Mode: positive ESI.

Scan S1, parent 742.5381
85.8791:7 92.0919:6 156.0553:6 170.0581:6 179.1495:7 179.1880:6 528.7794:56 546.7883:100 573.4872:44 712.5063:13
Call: Best ion formula, uncertain: C41H77NO8P+. Much of the strong signal is not assigned to this ion. Observed at 8.8 min.

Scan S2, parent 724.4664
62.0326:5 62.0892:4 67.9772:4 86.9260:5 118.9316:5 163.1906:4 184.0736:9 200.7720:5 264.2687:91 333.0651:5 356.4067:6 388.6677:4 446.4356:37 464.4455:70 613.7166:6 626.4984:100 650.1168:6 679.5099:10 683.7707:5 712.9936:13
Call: Likely the lipid SHexCer 30:1;O2 (C36H69NO11S, [M+H]+). Confidence 0.74. Observed at 8.3 min.
Peak formulas, by exact mass: 264.2687 = C18H34N+ | 333.0651 = C13H17O8S+ | 446.4356 = C30H56NO+ | 464.4455 = C30H58NO2+ | 626.4984 = C36H68NO7+ (loss of H2O4S)

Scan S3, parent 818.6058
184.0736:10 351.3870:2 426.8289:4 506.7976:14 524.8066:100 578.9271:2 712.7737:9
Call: Best ion formula, uncertain: C48H85NO7P+. The call may need more than this one scan. Much of the strong signal is not assigned to this ion. Observed at 8.7 min.

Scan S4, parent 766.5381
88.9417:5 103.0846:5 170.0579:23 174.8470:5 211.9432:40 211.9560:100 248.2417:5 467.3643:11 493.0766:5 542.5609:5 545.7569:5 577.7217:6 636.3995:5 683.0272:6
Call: Best ion formula, uncertain: C43H77NO8P+. Much of the strong signal is not assigned to this ion. Observed at 9.0 min.

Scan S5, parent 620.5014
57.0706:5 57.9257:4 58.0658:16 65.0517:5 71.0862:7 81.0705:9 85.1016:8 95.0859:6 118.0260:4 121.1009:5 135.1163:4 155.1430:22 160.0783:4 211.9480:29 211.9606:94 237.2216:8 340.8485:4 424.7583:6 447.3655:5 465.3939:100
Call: Fragments with one fitting formula: 155.1430 C10H19O+, 121.1009 C9H13+, 95.0859 C7H11+, 85.1016 C6H13+. Formula: undetermined. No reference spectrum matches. Observed at 8.4 min.

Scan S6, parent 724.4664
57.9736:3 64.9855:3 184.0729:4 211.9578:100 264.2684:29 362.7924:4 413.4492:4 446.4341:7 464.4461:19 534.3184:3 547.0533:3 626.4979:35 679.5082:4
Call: Ion formula C36H70NO11S+; adduct and structure open. This scan alone may not settle the call. Much of the strong signal is not assigned to this ion. Observed at 8.5 min.

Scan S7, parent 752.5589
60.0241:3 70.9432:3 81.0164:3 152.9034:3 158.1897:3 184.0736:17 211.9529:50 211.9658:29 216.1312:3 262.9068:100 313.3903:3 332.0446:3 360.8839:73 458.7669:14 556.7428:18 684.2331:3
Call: Best ion formula, uncertain: C43H79NO7P+. This scan alone may not settle the call. Much of the strong signal is not assigned to this ion. Observed at 8.4 min.

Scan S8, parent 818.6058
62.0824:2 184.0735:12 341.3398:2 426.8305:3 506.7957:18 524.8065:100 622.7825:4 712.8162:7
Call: Best ion formula, uncertain: C48H85NO7P+. The call may need more than this one scan. Much of the strong signal is not assigned to this ion. Observed at 9.0 min.

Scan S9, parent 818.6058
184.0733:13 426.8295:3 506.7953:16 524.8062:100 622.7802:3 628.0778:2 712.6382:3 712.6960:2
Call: Best ion formula, uncertain: C48H85NO7P+. The call may need more than this one scan. Much of the strong signal is not assigned to this ion. Observed at 8.9 min.

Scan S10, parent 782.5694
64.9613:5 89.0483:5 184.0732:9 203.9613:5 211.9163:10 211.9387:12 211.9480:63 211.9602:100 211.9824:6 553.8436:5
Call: Ion C44H81NO8P+, likely [M+H]+ of C44H80NO8P; structure open. Likely class: Glycerophospholipids. Confidence 0.75. Observed at 8.7 min.

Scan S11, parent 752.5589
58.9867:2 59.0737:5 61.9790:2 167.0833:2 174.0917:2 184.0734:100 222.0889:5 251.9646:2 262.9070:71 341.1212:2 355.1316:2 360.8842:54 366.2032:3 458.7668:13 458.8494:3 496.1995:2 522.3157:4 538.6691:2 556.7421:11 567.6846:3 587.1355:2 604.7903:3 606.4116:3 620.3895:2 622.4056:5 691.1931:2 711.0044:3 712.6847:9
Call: Best ion formula, uncertain: C43H79NO7P+. Much of the strong signal is not assigned to this ion. Observed at 8.5 min.

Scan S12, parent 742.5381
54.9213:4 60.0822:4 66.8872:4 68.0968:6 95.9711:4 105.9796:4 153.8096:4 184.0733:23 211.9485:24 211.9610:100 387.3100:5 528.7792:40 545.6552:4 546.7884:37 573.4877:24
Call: Best ion formula, uncertain: C41H77NO8P+. This scan alone may not settle the call. Observed at 8.9 min.

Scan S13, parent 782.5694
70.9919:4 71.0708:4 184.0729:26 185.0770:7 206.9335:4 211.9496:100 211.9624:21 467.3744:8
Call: Best ion formula, uncertain: C44H81NO8P+. Much of the strong signal is not assigned to this ion. Observed at 9.1 min.

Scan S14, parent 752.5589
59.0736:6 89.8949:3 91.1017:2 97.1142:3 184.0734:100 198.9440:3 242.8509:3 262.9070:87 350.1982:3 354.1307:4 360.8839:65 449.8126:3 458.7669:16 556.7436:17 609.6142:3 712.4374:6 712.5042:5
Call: Best ion formula, uncertain: C43H79NO7P+. Much of the strong signal is not assigned to this ion. Observed at 9.2 min.

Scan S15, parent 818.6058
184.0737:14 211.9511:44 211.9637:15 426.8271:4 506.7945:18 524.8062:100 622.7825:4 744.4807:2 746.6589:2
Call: Best ion formula, uncertain: C48H85NO7P+. The call may need more than this one scan. Much of the strong signal is not assigned to this ion. Observed at 9.0 min.

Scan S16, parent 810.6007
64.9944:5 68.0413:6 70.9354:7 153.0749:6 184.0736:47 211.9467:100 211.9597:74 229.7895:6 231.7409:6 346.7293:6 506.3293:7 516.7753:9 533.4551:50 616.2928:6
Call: Ion formula C46H85NO8P+; adduct and structure open. Observed at 9.0 min.

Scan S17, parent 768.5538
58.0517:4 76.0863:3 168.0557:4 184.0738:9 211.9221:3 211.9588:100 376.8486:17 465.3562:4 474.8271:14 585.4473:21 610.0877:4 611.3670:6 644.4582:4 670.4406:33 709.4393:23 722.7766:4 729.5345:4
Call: Best ion formula, uncertain: C43H79NO8P+. This scan alone may not settle the call. Observed at 8.4 min.

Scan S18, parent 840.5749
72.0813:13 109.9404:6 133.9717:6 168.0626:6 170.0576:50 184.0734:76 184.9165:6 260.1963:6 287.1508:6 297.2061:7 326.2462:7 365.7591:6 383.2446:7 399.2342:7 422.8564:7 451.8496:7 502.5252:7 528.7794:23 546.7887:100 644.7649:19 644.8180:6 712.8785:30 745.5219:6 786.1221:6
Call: Best ion formula, uncertain: C46H83NO10P+. Much of the strong signal is not assigned to this ion. Observed at 8.4 min.

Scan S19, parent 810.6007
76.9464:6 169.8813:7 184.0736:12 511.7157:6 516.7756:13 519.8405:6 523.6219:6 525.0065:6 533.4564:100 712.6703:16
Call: Ion C46H85NO8P+, likely [M+H]+ of C46H84NO8P; structure open. Likely class: Glycerophospholipids. Confidence 0.84. Observed at 8.9 min.
Peak formulas, by exact mass: 533.4564 = C34H61O4+

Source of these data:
Source: Saccharomyces cerevisiae
MS platform: Q Exactive
Study design: Targeted lipidomics validation of LipidCreator transition lists in a yeast lipid matrix. Target lipids were spiked into Saccharomyces cerevisiae extract alongside decoy lipids to assess true and false identifications. No experimental group comparison is designed.
Run details: method: LC-MS PRM, Q Exactive HF, C18 reverse phase; material: yeast lipid extract spiked with target lipid standards
Dataset: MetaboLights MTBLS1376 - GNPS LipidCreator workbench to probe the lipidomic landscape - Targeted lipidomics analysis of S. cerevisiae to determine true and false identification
